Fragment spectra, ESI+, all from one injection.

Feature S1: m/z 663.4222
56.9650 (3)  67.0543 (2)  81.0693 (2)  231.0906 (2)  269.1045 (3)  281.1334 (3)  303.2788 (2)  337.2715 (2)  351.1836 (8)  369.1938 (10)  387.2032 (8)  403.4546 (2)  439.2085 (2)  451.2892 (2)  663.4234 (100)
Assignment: Fragments with one fitting formula: 81.0693 C6H9+, 67.0543 C5H7+. Collision energy 27.5.

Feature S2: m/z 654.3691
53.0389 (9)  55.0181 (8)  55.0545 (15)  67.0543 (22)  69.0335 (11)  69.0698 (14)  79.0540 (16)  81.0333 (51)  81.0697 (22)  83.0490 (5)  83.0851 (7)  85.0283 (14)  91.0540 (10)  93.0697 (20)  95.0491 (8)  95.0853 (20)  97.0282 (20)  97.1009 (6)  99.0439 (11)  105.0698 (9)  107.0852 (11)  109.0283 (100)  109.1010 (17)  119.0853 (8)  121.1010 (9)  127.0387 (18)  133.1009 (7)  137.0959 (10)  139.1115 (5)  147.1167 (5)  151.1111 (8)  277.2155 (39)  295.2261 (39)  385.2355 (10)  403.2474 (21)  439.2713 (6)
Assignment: Tentative formulas, best first: C30H56NO14+, score 0.78. Top candidate: [M+NH4]+ of C30H52O14. Under C30H56NO14+: assigned ions: 295.2261 C18H31O3+, 277.2155 C18H29O2+, 151.1111 C10H15O+, 147.1167 C11H15+, 139.1115 C9H15O+, 137.0959 C9H13O+, 133.1009 C10H13+, 127.0387 C6H7O3+, 121.1010 C9H13+, 119.0853 C9H11+, 109.1010 C8H13+, 109.0283 C6H5O2+, 107.0852 C8H11+, 105.0698 C8H9+, 99.0439 C5H7O2+, 97.1009 C7H13+, 97.0282 C5H5O2+, 95.0853 C7H11+, 95.0491 C6H7O+, 93.0697 C7H9+, 91.0540 C7H7+, 85.0283 C4H5O2+, 83.0851 C6H11+, 83.0490 C5H7O+, 81.0697 C6H9+, 81.0333 C5H5O+, 79.0540 C6H7+, 69.0698 C5H9+, 69.0335 C4H5O+, 67.0543 C5H7+, 55.0545 C4H7+, 55.0181 C3H3O+, 53.0389 C4H5+. Collision energy 27.5.

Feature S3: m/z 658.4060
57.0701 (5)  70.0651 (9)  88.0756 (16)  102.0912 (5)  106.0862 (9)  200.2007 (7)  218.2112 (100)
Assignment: Fragments with one fitting formula: 106.0862 C4H12NO2+, 88.0756 C4H10NO+, 70.0651 C4H8N+. Tentative formulas, best first: C36H56N3O8+, score 0.35. Collision energy 27.5.

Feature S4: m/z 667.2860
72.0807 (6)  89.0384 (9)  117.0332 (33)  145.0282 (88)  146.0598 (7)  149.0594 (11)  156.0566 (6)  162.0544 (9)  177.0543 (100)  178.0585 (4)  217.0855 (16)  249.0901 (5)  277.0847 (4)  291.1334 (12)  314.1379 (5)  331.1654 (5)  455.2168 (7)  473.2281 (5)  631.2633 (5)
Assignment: Fragments with one fitting formula: 89.0384 C7H5+, 72.0807 C4H10N+. Tentative formulas, best first: C35H43N2O11+, score 0.23. Collision energy 27.5.

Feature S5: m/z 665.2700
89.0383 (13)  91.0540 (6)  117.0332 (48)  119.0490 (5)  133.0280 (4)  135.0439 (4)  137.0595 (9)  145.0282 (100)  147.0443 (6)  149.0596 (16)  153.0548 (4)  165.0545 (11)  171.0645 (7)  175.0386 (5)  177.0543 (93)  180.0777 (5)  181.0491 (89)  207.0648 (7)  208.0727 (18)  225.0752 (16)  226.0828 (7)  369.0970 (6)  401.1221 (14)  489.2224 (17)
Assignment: Fragments with one fitting formula: 137.0595 C8H9O2+, 91.0540 C7H7+, 89.0383 C7H5+. Tentative formulas, best first: C35H41N2O11+, score 0.23. Collision energy 27.5.

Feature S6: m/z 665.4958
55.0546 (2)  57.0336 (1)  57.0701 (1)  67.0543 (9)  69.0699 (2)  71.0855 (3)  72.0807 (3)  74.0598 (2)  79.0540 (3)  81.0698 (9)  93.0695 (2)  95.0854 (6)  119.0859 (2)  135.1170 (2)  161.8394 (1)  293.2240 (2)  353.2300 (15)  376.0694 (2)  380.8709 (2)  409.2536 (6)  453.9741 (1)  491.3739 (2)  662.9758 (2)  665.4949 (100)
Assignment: Fragments with one fitting formula: 135.1170 C10H15+, 119.0859 C9H11+, 95.0854 C7H11+, 93.0695 C7H9+, 81.0698 C6H9+, 79.0540 C6H7+, 74.0598 C3H8NO+, 72.0807 C4H10N+, 71.0855 C5H11+, 69.0699 C5H9+, 67.0543 C5H7+, 57.0701 C4H9+, 57.0336 C3H5O+, 55.0546 C4H7+. Collision energy 27.5.

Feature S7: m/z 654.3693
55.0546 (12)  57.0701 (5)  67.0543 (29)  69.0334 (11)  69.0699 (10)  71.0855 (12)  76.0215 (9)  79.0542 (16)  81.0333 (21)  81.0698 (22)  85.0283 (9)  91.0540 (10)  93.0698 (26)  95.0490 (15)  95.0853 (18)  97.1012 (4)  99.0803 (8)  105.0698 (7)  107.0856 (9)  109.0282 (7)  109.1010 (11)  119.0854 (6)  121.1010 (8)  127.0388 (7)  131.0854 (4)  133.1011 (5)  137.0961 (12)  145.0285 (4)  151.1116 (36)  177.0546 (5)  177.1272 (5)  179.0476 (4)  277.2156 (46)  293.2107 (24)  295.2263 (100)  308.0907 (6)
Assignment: Tentative formulas, best first: C30H56NO14+, score 0.86. Top candidate: [M+NH4]+ of C30H52O14. Under C30H56NO14+: fragments: 308.0907 C18H14NO4+, 295.2263 C18H31O3+, 293.2107 C18H29O3+, 277.2156 C18H29O2+, 177.1272 C12H17O+, 177.0546 C10H9O3+, 151.1116 C10H15O+, 145.0285 C9H5O2+, 137.0961 C9H13O+, 133.1011 C10H13+, 131.0854 C10H11+, 127.0388 C6H7O3+, 121.1010 C9H13+, 119.0854 C9H11+, 109.1010 C8H13+, 109.0282 C6H5O2+, 107.0856 C8H11+, 105.0698 C8H9+, 99.0803 C6H11O+, 97.1012 C7H13+, 95.0853 C7H11+, 95.0490 C6H7O+, 93.0698 C7H9+, 91.0540 C7H7+, 85.0283 C4H5O2+, 81.0698 C6H9+, 81.0333 C5H5O+, 79.0542 C6H7+, 71.0855 C5H11+, 69.0699 C5H9+, 69.0334 C4H5O+, 67.0543 C5H7+, 57.0701 C4H9+, 55.0546 C4H7+. Collision energy 27.5.

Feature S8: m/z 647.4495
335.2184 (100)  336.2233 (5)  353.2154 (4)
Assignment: Tentative composition C36H64NaO8+. (p = 0.80). Collision energy 27.5.
Fragment ions: 335.2184 C18H32NaO4+; 353.2154 C16H33O8+

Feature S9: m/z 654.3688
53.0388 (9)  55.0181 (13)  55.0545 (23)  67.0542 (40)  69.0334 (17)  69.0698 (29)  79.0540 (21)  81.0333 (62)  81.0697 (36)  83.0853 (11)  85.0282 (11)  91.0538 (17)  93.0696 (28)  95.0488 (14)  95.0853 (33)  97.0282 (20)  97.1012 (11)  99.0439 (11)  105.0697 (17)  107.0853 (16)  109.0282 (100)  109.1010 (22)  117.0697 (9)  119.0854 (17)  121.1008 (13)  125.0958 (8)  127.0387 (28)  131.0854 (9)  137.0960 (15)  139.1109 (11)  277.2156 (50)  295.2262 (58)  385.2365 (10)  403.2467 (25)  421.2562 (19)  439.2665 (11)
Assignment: Tentative formulas, best first: C30H56NO14+, score 0.77. Top candidate: [M+NH4]+ of C30H52O14. Under C30H56NO14+: fragments: 295.2262 C18H31O3+, 277.2156 C18H29O2+, 139.1109 C9H15O+, 137.0960 C9H13O+, 131.0854 C10H11+, 127.0387 C6H7O3+, 125.0958 C8H13O+, 121.1008 C9H13+, 119.0854 C9H11+, 117.0697 C9H9+, 109.1010 C8H13+, 109.0282 C6H5O2+, 107.0853 C8H11+, 105.0697 C8H9+, 99.0439 C5H7O2+, 97.1012 C7H13+, 97.0282 C5H5O2+, 95.0853 C7H11+, 95.0488 C6H7O+, 93.0696 C7H9+, 91.0538 C7H7+, 85.0282 C4H5O2+, 83.0853 C6H11+, 81.0697 C6H9+, 81.0333 C5H5O+, 79.0540 C6H7+, 69.0698 C5H9+, 69.0334 C4H5O+, 67.0542 C5H7+, 55.0545 C4H7+, 55.0181 C3H3O+, 53.0388 C4H5+. Collision energy 27.5.

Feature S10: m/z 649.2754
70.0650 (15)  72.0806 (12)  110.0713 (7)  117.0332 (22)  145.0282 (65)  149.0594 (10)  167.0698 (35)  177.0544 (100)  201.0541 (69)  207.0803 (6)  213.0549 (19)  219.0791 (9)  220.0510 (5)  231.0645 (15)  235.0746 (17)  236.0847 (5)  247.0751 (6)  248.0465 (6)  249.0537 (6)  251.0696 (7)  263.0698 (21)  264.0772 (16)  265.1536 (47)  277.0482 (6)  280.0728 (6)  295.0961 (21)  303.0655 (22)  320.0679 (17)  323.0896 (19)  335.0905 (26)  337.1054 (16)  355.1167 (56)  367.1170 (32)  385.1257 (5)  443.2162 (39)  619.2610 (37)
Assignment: Fragments with one fitting formula: 110.0713 C5H8N3+, 72.0806 C4H10N+, 70.0650 C4H8N+. Tentative formulas, best first: C35H41N2O10+, score 0.15. Collision energy 27.5.

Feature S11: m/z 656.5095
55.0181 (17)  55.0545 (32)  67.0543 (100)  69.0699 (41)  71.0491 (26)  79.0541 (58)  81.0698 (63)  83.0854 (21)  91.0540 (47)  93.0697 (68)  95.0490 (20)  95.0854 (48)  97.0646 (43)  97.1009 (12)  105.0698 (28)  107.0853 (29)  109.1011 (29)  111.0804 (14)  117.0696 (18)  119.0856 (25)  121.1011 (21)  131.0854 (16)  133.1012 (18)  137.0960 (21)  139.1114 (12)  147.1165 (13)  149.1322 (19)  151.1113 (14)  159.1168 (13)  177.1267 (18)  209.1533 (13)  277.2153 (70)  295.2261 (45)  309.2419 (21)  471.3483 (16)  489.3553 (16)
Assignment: Ion C37H70NO8+, likely [M+NH4]+ of C37H66O8; structure open. (p = 0.75). Collision energy 27.5.
Fragment ions: 55.0181 C3H3O+; 55.0545 C4H7+; 67.0543 C5H7+; 69.0699 C5H9+; 71.0491 C4H7O+; 79.0541 C6H7+; 81.0698 C6H9+; 83.0854 C6H11+; 91.0540 C7H7+; 93.0697 C7H9+; 95.0490 C6H7O+; 95.0854 C7H11+; 97.0646 C6H9O+; 97.1009 C7H13+; 105.0698 C8H9+; 107.0853 C8H11+; 109.1011 C8H13+; 111.0804 C7H11O+; 117.0696 C9H9+; 119.0856 C9H11+; 121.1011 C9H13+; 131.0854 C10H11+; 133.1012 C10H13+; 137.0960 C9H13O+; 139.1114 C9H15O+; 147.1165 C11H15+; 149.1322 C11H17+; 151.1113 C10H15O+; 159.1168 C12H15+; 177.1267 C12H17O+; 209.1533 C13H21O2+; 277.2153 C18H29O2+; 295.2261 C18H31O3+; 309.2419 C19H33O3+

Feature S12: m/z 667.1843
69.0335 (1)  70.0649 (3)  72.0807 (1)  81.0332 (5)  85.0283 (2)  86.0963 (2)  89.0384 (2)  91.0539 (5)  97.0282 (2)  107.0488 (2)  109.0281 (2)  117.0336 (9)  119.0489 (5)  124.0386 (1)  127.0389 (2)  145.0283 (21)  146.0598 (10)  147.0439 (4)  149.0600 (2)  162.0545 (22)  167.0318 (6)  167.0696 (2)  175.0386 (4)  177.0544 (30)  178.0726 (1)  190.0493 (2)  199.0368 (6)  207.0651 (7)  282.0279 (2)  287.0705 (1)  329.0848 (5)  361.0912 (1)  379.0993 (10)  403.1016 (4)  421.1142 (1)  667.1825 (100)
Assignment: Fragments with one fitting formula: 127.0389 C6H7O3+, 109.0281 C6H5O2+, 107.0488 C7H7O+, 97.0282 C5H5O2+, 91.0539 C7H7+, 89.0384 C7H5+, 86.0963 C5H12N+, 85.0283 C4H5O2+, 81.0332 C5H5O+, 70.0649 C4H8N+. Possible markers: 91.0539 (benzyl or tropylium). Collision energy 27.5.

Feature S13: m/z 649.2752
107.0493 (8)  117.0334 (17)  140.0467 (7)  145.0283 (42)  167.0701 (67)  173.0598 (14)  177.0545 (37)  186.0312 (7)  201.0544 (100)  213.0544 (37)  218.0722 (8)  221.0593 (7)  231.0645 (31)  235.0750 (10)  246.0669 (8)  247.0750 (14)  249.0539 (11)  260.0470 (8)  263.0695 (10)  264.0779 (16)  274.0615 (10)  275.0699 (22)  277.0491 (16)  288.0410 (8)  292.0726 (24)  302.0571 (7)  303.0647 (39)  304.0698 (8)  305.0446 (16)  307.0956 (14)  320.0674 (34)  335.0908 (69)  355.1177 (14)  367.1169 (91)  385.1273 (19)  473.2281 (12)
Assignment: Ion C35H41N2O10+, likely [M+H]+ of C35H40N2O10; structure open. (p = 0.81). Collision energy 27.5.
Fragment ions: 107.0493 C7H7O+; 117.0334 C8H5O+; 145.0283 C9H5O2+; 167.0701 C9H11O3+; 173.0598 C11H9O2+; 177.0545 C10H9O3+; 201.0544 C12H9O3+; 213.0544 C13H9O3+; 221.0593 C15H9O2+; 231.0645 C13H11O4+; 235.0750 C16H11O2+; 247.0750 C17H11O2+; 249.0539 C16H9O3+; 263.0695 C17H11O3+; 264.0779 C17H12O3+•; 275.0699 C18H11O3+; 277.0491 C17H9O4+; 292.0726 C18H12O4+•; 303.0647 C19H11O4+; 307.0956 C19H15O4+; 320.0674 C19H12O5+•; 335.0908 C20H15O5+; 355.1177 C20H19O6+; 367.1169 C21H19O6+; 385.1273 C21H21O7+; 473.2281 C25H33N2O7+
Possible structures for C35H40N2O10 [M+H]+ (probability): COc1cc(C=CC(=O)NCCCCNC(=O)C=Cc2cc(OC)c3c(c2)C(CO)C(c2cc(OC)c(O)c(OC)c2)O3)ccc1O (in silico), p=10%; not listed, p=90%

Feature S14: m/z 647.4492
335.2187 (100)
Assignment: Tentative composition C36H64NaO8+. (p = 0.78). Collision energy 27.5.
Fragment ions: 335.2187 C18H32NaO4+

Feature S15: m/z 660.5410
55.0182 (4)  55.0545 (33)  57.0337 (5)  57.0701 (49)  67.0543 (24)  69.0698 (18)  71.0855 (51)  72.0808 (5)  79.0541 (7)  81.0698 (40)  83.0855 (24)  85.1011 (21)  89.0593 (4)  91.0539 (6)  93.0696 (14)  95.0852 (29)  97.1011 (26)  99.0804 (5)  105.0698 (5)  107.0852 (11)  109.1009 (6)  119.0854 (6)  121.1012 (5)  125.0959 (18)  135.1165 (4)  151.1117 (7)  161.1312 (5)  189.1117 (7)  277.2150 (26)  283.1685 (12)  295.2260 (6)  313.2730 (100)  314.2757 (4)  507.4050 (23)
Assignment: Tentative composition C37H74NO8+. Collision energy 27.5.
Fragment ions: 55.0182 C3H3O+; 55.0545 C4H7+; 57.0337 C3H5O+; 57.0701 C4H9+; 67.0543 C5H7+; 69.0698 C5H9+; 71.0855 C5H11+; 79.0541 C6H7+; 81.0698 C6H9+; 83.0855 C6H11+; 85.1011 C6H13+; 91.0539 C7H7+; 93.0696 C7H9+; 95.0852 C7H11+; 97.1011 C7H13+; 99.0804 C6H11O+; 105.0698 C8H9+; 107.0852 C8H11+; 109.1009 C8H13+; 119.0854 C9H11+; 121.1012 C9H13+; 125.0959 C8H13O+; 135.1165 C10H15+; 151.1117 C10H15O+; 189.1117 C9H17O4+; 277.2150 C18H29O2+; 283.1685 C19H23O2+; 295.2260 C18H31O3+; 313.2730 C19H37O3+

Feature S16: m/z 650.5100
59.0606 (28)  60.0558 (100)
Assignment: Fragments with one fitting formula: 59.0606 C2H7N2+. Tentative formulas, best first: C37H68N3O6+, score 0.59. Collision energy 27.5.

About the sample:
Organism listed for the study: Zea mays
MS platform: Q Exactive
Project: Reference metabolome of Zea mays, several tissues, redundant spectra removed
